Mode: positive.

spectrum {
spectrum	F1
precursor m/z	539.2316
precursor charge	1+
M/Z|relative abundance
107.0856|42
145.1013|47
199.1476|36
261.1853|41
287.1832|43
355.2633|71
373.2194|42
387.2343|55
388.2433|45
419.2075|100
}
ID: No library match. Candidate ion formulas, none certain: C27H39O9S+ (91% of fragment height). By mass alone: 145.1013 C11H13+, 107.0856 C8H11+. Retention time: 7.2 min.

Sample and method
Source given for the study: environmental samples
Mass spectrometer: Q Exactive
Method: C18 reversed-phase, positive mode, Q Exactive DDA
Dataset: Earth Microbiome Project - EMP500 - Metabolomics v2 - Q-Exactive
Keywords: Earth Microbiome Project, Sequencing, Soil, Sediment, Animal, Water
